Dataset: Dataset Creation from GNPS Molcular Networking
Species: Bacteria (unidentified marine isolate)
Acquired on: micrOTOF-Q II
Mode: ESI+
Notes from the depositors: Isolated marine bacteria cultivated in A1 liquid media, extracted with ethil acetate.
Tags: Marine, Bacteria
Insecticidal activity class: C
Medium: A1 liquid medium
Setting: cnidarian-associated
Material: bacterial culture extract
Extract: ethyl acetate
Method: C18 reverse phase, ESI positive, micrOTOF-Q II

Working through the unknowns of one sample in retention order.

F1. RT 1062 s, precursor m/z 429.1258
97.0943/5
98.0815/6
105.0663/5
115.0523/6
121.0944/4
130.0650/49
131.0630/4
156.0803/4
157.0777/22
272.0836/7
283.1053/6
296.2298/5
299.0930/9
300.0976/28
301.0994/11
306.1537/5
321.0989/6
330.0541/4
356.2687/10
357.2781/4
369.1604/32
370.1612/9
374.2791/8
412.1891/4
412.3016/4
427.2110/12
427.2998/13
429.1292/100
Low-mass fragments fit 156.0803 C11H10N+, 130.0650 C9H8N+. Often a marker: 130.0650 (indole methylene); isomers are possible.

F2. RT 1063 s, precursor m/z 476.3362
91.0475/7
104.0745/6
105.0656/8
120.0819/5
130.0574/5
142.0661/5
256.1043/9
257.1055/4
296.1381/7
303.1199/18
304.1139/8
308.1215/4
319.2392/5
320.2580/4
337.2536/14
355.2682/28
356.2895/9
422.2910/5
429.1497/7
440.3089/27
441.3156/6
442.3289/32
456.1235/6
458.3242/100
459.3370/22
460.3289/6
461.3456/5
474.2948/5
Best ion formula, uncertain: C28H46NO5+. This scan alone may not settle the call.
Fragment ions: 458.3242 C28H44NO4+ loss of H2O; 320.2580 C20H34NO2+

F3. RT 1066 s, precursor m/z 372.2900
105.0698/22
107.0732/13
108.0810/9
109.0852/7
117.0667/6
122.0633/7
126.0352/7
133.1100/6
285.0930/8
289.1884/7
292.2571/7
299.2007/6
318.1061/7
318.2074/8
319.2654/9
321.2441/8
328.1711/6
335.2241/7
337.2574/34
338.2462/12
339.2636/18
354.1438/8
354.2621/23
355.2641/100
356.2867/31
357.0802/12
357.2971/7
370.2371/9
Best ion formula, uncertain: C24H38NO2+.

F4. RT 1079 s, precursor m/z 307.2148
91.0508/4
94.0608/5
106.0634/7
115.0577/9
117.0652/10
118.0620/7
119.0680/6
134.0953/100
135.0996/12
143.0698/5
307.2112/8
Low-mass fragments fit 134.0953 C9H12N+, 117.0652 C4H9N2O2+.

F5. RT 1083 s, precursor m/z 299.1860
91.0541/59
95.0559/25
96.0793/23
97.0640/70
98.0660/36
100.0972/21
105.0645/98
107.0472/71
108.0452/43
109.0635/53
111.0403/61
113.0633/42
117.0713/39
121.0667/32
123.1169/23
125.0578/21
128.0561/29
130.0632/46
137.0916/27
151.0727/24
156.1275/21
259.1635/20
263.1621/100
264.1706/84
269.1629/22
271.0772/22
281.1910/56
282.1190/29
Best ion formula, uncertain: C16H27O5+. Much of the strong signal is not assigned to this ion.

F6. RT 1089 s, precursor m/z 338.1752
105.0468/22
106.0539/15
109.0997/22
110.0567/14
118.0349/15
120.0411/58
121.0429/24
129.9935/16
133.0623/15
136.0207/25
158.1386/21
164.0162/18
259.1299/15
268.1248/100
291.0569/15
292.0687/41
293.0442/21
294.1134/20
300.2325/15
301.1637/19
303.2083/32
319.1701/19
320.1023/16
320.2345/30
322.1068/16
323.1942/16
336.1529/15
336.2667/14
Low-mass fragments fit 158.1386 C6H16N5+.

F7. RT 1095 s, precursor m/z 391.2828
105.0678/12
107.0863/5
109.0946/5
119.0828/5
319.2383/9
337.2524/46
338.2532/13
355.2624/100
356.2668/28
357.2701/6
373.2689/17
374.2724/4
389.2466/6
Losses from the precursor: H2O to 373.2689. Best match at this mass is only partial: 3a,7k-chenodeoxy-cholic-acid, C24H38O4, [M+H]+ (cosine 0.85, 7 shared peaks).

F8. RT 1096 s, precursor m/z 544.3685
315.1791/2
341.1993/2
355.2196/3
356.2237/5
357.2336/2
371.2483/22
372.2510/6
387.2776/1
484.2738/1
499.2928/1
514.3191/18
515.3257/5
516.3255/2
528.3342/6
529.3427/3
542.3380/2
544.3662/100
Formula candidates: C29H54NO6S+ (82% of fragment height).
